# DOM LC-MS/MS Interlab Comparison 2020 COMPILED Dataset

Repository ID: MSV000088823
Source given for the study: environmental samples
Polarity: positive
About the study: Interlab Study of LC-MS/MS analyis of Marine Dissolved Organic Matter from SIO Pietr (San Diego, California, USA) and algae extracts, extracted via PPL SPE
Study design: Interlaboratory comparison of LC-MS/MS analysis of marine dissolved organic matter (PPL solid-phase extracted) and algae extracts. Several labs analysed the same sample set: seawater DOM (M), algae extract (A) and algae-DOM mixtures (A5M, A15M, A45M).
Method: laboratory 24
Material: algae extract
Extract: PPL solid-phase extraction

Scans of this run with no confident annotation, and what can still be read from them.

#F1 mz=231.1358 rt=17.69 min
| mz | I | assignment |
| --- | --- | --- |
| 69.0701 | 7 | C5H9+ |
| 81.0700 | 3 | C6H9+ |
| 93.0699 | 4 | C7H9+ |
| 95.0856 | 5 | C7H11+ |
| 97.0649 | 8 | C6H9O+ |
| 101.0235 | 4 |  |
| 107.0857 | 5 | C8H11+ |
| 111.1172 | 4 | C8H15+ |
| 113.0962 | 3 | C7H13O+ |
| 121.1015 | 6 |  |
| 135.1169 | 42 | C10H15+ (C3H5NaO2 lost) |
| 145.1016 | 5 | C11H13+ (C2H7NaO2 lost) |
| 153.1276 | 38 | C10H17O+ (C3H3NaO lost) |
| 163.1118 | 12 | C11H15O+ (C2H5NaO lost) |
| 181.1225 | 4 | C11H17O2+ (C2H3Na lost) |
| 185.1538 | 4 |  |
| 217.1435 | 4 |  |
| 231.1359 | 100 | C13H20NaO2+ precursor |
-> C13H20NaO2+; most likely C13H20O2 as [M+Na]+. No structure assigned. Another ion of the same compound would help confirm this.

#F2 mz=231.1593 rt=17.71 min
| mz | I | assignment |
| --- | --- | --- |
| 69.0700 | 17 | C5H9+ |
| 79.0543 | 6 | C6H7+ |
| 81.0700 | 8 | C6H9+ |
| 93.0700 | 11 | C7H9+ |
| 95.0856 | 10 | C7H11+ |
| 97.0649 | 15 | C6H9O+ |
| 107.0856 | 13 | C8H11+ |
| 109.1012 | 6 | C8H13+ |
| 111.1171 | 8 | C8H15+ |
| 121.1013 | 10 |  |
| 135.1170 | 100 | C10H15+ (C2H8O4 lost) |
| 145.1013 | 10 | C11H13+ (CH10O4 lost) |
| 153.1276 | 86 | C10H17O+ (C2H6O3 lost) |
| 163.1119 | 27 | C11H15O+ (CH8O3 lost) |
| 181.1223 | 9 | C11H17O2+ (CH6O2 lost) |
| 185.1538 | 8 | C11H21O2+ (CH2O2 lost) |
| 217.1436 | 8 | C11H21O4+ (CH2 lost) |
| 231.1593 | 91 | C12H23O4+ precursor |
-> [M+H]+ of C12H22O4; a weak lead is 11-methoxy-11-oxoundecanoic acid, COC(=O)CCCCCCCCCC(=O)O or something close to it.
Possible structures for C12H22O4 [M+H]+ (probability): 11-methoxy-11-oxoundecanoic acid, COC(=O)CCCCCCCCCC(=O)O: 0.11 | Dodecanedioic acid, O=C(O)CCCCCCCCCCC(=O)O: 0.11 | other: 0.78

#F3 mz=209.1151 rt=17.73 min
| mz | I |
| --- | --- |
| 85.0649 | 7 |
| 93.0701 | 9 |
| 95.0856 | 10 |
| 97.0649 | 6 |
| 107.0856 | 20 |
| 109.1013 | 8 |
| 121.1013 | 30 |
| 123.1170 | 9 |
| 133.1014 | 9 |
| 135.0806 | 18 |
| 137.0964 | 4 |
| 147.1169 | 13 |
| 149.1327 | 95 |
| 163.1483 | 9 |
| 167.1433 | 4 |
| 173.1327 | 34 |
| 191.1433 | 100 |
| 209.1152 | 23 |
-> Best ion formula, uncertain: C10H18NaO3+. Some main peaks are unassigned, so the spectrum may be mixed.

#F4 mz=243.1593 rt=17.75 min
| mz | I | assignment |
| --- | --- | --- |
| 81.0700 | 5 | C6H9+ |
| 91.0543 | 3 |  |
| 105.0701 | 4 | C8H9+ |
| 119.0857 | 6 | C9H11+ |
| 121.1013 | 4 |  |
| 123.1169 | 8 | C9H15+ |
| 133.1013 | 4 | C10H13+ |
| 147.1170 | 45 | C11H15+ (C2H8O4 lost) |
| 157.1013 | 7 | C12H13+ (CH10O4 lost) |
| 165.1277 | 25 | C11H17O+ (C2H6O3 lost) |
| 175.1120 | 13 | C12H15O+ (CH8O3 lost) |
| 193.1226 | 12 | C12H17O2+ (CH6O2 lost) |
| 211.1331 | 5 | C12H19O3+ (CH4O lost) |
| 229.1438 | 100 | C12H21O4+ (CH2 lost) |
-> A weak lead: FA 12:2;O2 methyl ester, C13H22O4, [M+H]+.

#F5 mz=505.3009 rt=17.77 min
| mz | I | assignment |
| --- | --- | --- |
| 93.0701 | 5 | C7H9+ |
| 95.0855 | 5 | C7H11+ |
| 107.0855 | 7 | C8H11+ |
| 109.1012 | 8 | C8H13+ |
| 121.1012 | 16 |  |
| 123.1169 | 7 | C9H15+ |
| 135.1168 | 9 | C10H15+ |
| 139.1118 | 11 | C9H15O+ |
| 169.1588 | 4 | C11H21O+ |
| 205.1954 | 20 | C15H25+ |
| 209.1897 | 4 | C14H25O+ |
| 215.1803 | 6 | C16H23+ |
| 233.1904 | 6 | C16H25O+ |
| 251.2011 | 7 | C16H27O2+ |
| 325.2176 | 7 | C22H29O2+ |
| 325.2377 | 100 | C19H33O4+ |
| 343.2477 | 11 | C19H35O5+ |
| 402.9764 | 4 |  |
-> Best ion formula, uncertain: C25H45O10+.

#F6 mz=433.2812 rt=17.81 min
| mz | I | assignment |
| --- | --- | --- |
| 127.1117 | 3 |  |
| 137.0460 | 100 | C5H5N4O+ |
| 217.2487 | 4 |  |
| 217.2608 | 5 |  |
| 279.2323 | 5 | C18H31O2+ |
| 415.2705 | 15 | C23H35N4O3+ (H2O lost) |
| 433.2820 | 25 | C23H37N4O4+ precursor |
-> Best ion formula, uncertain: C23H37N4O4+.

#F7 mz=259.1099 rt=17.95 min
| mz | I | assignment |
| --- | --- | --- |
| 107.0858 | 19 | C8H11+ |
| 119.0857 | 11 | C9H11+ |
| 121.1013 | 100 |  |
| 123.1171 | 20 | C9H15+ |
| 126.0915 | 13 |  |
| 129.0547 | 14 | C6H9O3+ |
| 135.1171 | 18 | C10H15+ |
| 149.0963 | 14 | C10H13O+ |
| 157.0783 | 12 | C9H14Cl+ |
| 159.1168 | 19 | C12H15+ (CH5ClO3 lost) |
| 161.0964 | 12 | C11H13O+ (C2H7ClO2 lost) |
| 163.1118 | 21 | C11H15O+ (C2H5ClO2 lost) |
| 177.1275 | 54 | C12H17O+ (CH3ClO2 lost) |
| 181.1228 | 11 | C11H17O2+ (C2H3ClO lost) |
| 205.1227 | 24 | C13H17O2+ (H3ClO lost) |
| 223.1332 | 13 | C13H19O3+ (HCl lost) |
| 227.1840 | 12 |  |
| 259.1100 | 37 | C13H20ClO3+ precursor |
-> Best ion formula, uncertain: C13H20ClO3+.

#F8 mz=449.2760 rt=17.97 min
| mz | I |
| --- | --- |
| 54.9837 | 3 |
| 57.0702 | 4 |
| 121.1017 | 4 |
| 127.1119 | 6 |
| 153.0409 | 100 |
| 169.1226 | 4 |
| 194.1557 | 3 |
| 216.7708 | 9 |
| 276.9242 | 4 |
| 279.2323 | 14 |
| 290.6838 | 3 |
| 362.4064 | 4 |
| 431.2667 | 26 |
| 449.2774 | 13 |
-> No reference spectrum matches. Formula candidates: C23H37N4O5+ (score 0.75, explains 63%). The first would be C23H36N4O5 as [M+H]+. If C23H37N4O5+: peaks explained: 431.2667 C23H35N4O4+, 279.2323 C18H31O2+, 153.0409 C5H5N4O2+, 127.1119 C8H15O+. Mass differences fit H2O to 431.2667.

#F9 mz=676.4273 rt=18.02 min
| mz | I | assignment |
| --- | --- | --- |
| 81.0700 | 6 | C6H9+ |
| 97.1012 | 6 | C7H13+ |
| 107.0857 | 10 | C8H11+ |
| 124.1126 | 5 | C8H14N+ |
| 125.0964 | 13 | C8H13O+ |
| 135.0807 | 9 | C9H11O+ |
| 142.1236 | 7 | C8H16NO+ |
| 153.0915 | 9 | C9H13O2+ |
| 163.0574 | 5 |  |
| 170.1178 | 82 | C9H16NO2+ |
| 189.1134 | 7 | C9H17O4+ |
| 244.1543 | 33 | C12H22NO4+ |
| 276.7255 | 6 |  |
| 309.2428 | 54 | C19H33O3+ |
| 316.9311 | 6 |  |
| 478.3534 | 100 | C28H48NO5+ |
-> Best ion formula, uncertain: C34H62NO12+.

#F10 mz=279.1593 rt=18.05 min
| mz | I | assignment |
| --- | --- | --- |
| 57.0702 | 4 | C4H9+ |
| 149.0235 | 100 | C8H5O3+ |
| 165.1276 | 3 |  |
| 167.0343 | 4 |  |
| 177.1277 | 3 |  |
| 219.1383 | 26 | C14H19O2+ (C2H4O2 lost) |
| 247.1332 | 21 | C15H19O3+ (CH4O lost) |
| 261.1494 | 3 |  |
| 279.1592 | 20 | C16H23O4+ precursor |
-> C16H23O4+; most likely C16H22O4 as [M+H]+. No structure assigned. Class: Benzene and substituted derivatives.
Possible structures for C16H22O4 [M+H]+ (probability): Dibutyl phthalate, CCCCOC(=O)c1ccccc1C(=O)OCCCC: 0.30 | Diisobutyl phthalate, CC(C)COC(=O)c1ccccc1C(=O)OCC(C)C: 0.08 | Dibutyl terephthalate, CCCCOC(=O)c1ccc(C(=O)OCCCC)cc1: 0.03 | other: 0.59

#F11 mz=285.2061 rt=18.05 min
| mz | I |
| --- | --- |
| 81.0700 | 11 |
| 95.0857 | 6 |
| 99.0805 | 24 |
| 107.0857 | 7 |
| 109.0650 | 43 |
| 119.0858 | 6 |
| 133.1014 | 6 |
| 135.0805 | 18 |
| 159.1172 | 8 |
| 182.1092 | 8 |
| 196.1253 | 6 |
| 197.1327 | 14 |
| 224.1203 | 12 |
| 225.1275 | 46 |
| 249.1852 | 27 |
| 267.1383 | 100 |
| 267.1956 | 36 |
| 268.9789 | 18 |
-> C16H29O4+; most likely C16H28O4 as [M+H]+. No structure assigned.

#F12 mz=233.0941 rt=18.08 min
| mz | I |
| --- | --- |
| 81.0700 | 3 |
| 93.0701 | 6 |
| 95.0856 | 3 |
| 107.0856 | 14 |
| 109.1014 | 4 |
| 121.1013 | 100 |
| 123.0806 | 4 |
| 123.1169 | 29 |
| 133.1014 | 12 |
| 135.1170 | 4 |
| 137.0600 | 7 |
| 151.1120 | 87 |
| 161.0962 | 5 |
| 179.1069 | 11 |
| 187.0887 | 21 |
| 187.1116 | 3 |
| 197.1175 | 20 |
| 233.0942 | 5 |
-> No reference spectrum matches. Formula candidates: C10H18O4P+ (score 0.48, explains 78%); C11H18ClO3+ (score 0.36, explains 95%). Mass differences fit HCl to 197.1175, CH2O2 to 187.0887. By mass alone: 151.1120 C10H15O+, 137.0600 C8H9O2+, 133.1014 C10H13+, 123.1169 C9H15+, 107.0856 C8H11+, 93.0701 C7H9+.

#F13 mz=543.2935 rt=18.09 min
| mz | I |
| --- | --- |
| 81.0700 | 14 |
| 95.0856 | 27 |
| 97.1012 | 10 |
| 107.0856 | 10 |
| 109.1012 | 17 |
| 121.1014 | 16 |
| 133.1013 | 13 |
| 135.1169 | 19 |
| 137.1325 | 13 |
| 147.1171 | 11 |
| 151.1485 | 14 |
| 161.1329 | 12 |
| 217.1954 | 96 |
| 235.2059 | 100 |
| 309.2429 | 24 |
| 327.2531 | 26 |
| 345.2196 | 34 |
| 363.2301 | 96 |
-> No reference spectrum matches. Formula candidates: C24H48O11P+ (score 0.87, explains 100%). The first would be C24H47O11P as [M+H]+. If C24H48O11P+: main product ions: 363.2301 C18H36O5P+, 345.2196 C18H34O4P+, 327.2531 C19H35O4+, 309.2429 C19H33O3+, 235.2059 C16H27O+, 217.1954 C16H25+, 161.1329 C12H17+, 151.1485 C11H19+, 147.1171 C11H15+, 137.1325 C10H17+, 135.1169 C10H15+, 133.1013 C10H13+, 109.1012 C8H13+, 107.0856 C8H11+, 97.1012 C7H13+, 95.0856 C7H11+, 81.0700 C6H9+. Mass differences fit C6H12O6 to 363.2301.

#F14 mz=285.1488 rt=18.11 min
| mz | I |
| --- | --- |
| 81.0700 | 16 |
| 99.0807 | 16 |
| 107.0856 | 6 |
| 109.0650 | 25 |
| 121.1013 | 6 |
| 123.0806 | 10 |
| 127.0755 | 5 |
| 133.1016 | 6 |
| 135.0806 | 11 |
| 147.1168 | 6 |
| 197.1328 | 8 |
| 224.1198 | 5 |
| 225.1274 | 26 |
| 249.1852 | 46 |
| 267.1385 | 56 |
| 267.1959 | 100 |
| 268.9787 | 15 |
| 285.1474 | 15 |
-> Composition C18H21O3+; not identified further.

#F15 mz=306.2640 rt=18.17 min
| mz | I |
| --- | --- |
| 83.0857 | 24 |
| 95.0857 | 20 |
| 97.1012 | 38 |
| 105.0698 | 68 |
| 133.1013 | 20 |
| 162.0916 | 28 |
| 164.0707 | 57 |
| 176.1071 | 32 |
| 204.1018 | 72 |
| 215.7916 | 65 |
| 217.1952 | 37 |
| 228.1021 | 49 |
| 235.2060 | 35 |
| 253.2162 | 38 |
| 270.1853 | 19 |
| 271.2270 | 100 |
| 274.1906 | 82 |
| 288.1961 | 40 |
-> Best ion formula, uncertain: C16H36NO4+.

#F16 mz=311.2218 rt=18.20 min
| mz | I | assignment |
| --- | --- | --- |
| 93.0702 | 10 | C7H9+ |
| 95.0856 | 19 | C7H11+ |
| 99.0806 | 14 | C6H11O+ |
| 107.0857 | 10 | C8H11+ |
| 109.1013 | 20 | C8H13+ |
| 119.0858 | 14 | C9H11+ |
| 133.1016 | 10 | C10H13+ |
| 139.1120 | 24 | C9H15O+ |
| 151.1121 | 10 | C10H15O+ |
| 155.1070 | 13 | C9H15O2+ |
| 177.1279 | 10 | C12H17O+ |
| 209.1175 | 96 | C12H17O3+ |
| 237.1124 | 100 |  |
| 255.1231 | 23 |  |
| 275.2009 | 37 | C18H27O2+ (2 H2O lost) |
| 293.1753 | 17 |  |
| 293.2114 | 60 | C18H29O3+ (H2O lost) |
| 311.2203 | 39 | C18H31O4+ precursor |
-> Composition C18H31O4+; not identified further.

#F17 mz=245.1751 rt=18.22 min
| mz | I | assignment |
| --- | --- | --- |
| 55.0182 | 12 | C3H3O+ |
| 55.0546 | 4 | C4H7+ |
| 57.0702 | 5 | C4H9+ |
| 69.0701 | 23 | C5H9+ |
| 83.0857 | 16 | C6H11+ |
| 93.0701 | 8 | C7H9+ |
| 97.0650 | 6 | C6H9O+ |
| 107.0857 | 14 | C8H11+ |
| 115.0391 | 24 | C5H7O3+ |
| 125.0963 | 4 | C8H13O+ |
| 131.0859 | 6 | C10H11+ |
| 133.1015 | 5 | C10H13+ |
| 135.1170 | 6 | C10H15+ |
| 153.1276 | 100 | C10H17O+ (C3H8O3 lost) |
| 171.1021 | 5 | C9H15O3+ (C4H10O lost) |
| 171.1170 | 5 |  |
| 185.1329 | 7 |  |
| 227.1643 | 14 | C13H23O3+ (H2O lost) |
-> A weak lead: MG 10:1, C13H24O4, [M+H]+.

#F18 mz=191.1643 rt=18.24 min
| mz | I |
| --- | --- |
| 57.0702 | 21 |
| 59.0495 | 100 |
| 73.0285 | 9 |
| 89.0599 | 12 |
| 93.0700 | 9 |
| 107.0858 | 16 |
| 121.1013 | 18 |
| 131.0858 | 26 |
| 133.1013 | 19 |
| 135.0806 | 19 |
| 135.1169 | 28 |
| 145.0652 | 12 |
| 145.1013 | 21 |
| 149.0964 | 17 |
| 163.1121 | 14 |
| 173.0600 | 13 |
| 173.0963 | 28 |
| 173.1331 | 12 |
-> C10H23O3+; most likely C10H22O3 as [M+H]+. No structure assigned.

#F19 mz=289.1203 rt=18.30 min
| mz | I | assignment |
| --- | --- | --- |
| 109.0287 | 7 | C6H5O2+ |
| 133.1015 | 13 | C10H13+ |
| 161.0963 | 16 | C11H13O+ |
| 162.0995 | 12 |  |
| 172.0842 | 7 |  |
| 179.1068 | 28 | C11H15O2+ |
| 180.1104 | 6 |  |
| 190.0946 | 25 |  |
| 193.1222 | 8 | C12H17O2+ (C2H5ClO2 lost) |
| 197.0731 | 97 | C11H14ClO+ (C3H8O3 lost) |
| 208.1052 | 14 |  |
| 221.1176 | 20 | C13H17O3+ (CH5ClO lost) |
| 225.1123 | 23 | C12H17O4+ (C2H5Cl lost) |
| 226.1158 | 100 |  |
| 240.1316 | 26 |  |
| 257.0943 | 68 | C13H18ClO3+ (CH4O lost) |
| 275.1049 | 36 | C13H20ClO4+ (CH2 lost) |
| 289.1211 | 8 | C14H22ClO4+ precursor |
-> Best ion formula, uncertain: C14H22ClO4+.

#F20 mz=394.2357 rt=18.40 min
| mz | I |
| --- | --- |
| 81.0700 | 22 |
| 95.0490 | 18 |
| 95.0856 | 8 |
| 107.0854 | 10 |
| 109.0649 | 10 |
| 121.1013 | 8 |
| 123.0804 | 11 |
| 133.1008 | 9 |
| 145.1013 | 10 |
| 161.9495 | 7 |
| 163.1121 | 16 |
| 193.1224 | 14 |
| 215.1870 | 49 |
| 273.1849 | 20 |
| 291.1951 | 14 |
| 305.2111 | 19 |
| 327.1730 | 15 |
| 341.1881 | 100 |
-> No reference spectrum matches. No formula scored well. By mass alone: 163.1121 C11H15O+, 145.1013 C11H13+, 123.0804 C8H11O+, 109.0649 C7H9O+, 107.0854 C8H11+, 95.0856 C7H11+, 95.0490 C6H7O+, 81.0700 C6H9+.

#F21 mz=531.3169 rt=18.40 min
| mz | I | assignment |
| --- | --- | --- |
| 71.0858 | 8 | C5H11+ |
| 93.0701 | 6 | C7H9+ |
| 99.0805 | 17 | C6H11O+ |
| 105.0702 | 4 |  |
| 119.0858 | 4 | C9H11+ |
| 133.1014 | 4 | C10H13+ |
| 135.1170 | 9 | C10H15+ |
| 151.1124 | 13 | C10H15O+ |
| 161.1329 | 10 | C12H17+ |
| 163.1122 | 4 | C11H15O+ |
| 173.1179 | 7 | C9H17O3+ |
| 179.1431 | 14 | C12H19O+ |
| 185.1329 | 5 | C14H17+ |
| 277.2165 | 37 | C18H29O2+ |
| 351.2534 | 100 | C21H35O4+ |
| 351.2782 | 5 |  |
| 369.2641 | 4 | C21H37O5+ |
| 531.3115 | 7 | C27H47O10+ precursor |
-> A weak lead: MGMG 18:3;O, C27H46O10, [M+H]+.

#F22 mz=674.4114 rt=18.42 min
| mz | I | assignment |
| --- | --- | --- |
| 97.1012 | 10 | C7H13+ |
| 107.0855 | 12 | C8H11+ |
| 109.1013 | 8 | C8H13+ |
| 121.1013 | 8 |  |
| 125.0964 | 28 | C8H13O+ |
| 135.0805 | 8 | C9H11O+ |
| 153.0912 | 9 | C9H13O2+ |
| 170.1178 | 86 | C9H16NO2+ |
| 188.1283 | 5 | C9H18NO3+ |
| 189.1122 | 6 | C9H17O4+ |
| 227.1283 | 19 | C12H19O4+ |
| 233.1892 | 5 |  |
| 244.1546 | 33 | C12H22NO4+ |
| 251.2009 | 18 | C16H27O2+ |
| 325.2379 | 38 | C19H33O4+ |
| 494.3481 | 100 | C28H48NO6+ |
| 512.3581 | 16 | C28H50NO7+ |
| 636.8796 | 5 |  |
-> Best ion formula, uncertain: C34H60NO12+.

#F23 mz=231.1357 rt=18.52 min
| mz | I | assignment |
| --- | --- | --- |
| 57.0702 | 15 | C4H9+ |
| 101.0234 | 34 |  |
| 119.0340 | 8 |  |
| 119.0861 | 7 | C9H11+ |
| 121.1011 | 11 |  |
| 133.1011 | 8 | C10H13+ (C3H7NaO2 lost) |
| 135.1169 | 11 | C10H15+ (C3H5NaO2 lost) |
| 136.1202 | 13 |  |
| 143.0857 | 8 | C11H11+ (C2H9NaO2 lost) |
| 147.1171 | 10 | C11H15+ (C2H5NaO2 lost) |
| 157.1009 | 6 | C12H13+ (CH7NaO2 lost) |
| 174.1011 | 5 |  |
| 185.1328 | 8 |  |
| 200.1366 | 11 |  |
| 213.0901 | 5 |  |
| 231.1363 | 100 | C13H20NaO2+ precursor |
-> Composition C13H20NaO2+; not identified further. Another ion of the same compound would help confirm this.

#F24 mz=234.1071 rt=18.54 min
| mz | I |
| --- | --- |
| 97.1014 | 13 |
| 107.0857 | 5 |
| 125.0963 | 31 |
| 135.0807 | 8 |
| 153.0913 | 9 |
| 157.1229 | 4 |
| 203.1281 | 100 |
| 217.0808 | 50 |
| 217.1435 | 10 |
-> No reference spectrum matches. No formula scored well. Mass differences fit NH3 to 217.0808. By mass alone: 107.0857 C8H11+.

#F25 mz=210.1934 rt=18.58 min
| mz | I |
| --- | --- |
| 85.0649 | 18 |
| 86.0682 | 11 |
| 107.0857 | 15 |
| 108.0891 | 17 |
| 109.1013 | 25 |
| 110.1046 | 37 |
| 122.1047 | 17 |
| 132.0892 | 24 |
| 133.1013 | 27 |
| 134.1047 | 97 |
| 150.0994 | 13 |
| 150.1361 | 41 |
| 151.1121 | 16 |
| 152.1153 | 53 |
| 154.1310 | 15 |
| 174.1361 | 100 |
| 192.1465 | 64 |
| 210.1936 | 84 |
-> Composition C14H25O+; not identified further. The selected precursor is its M+1 isotope peak.
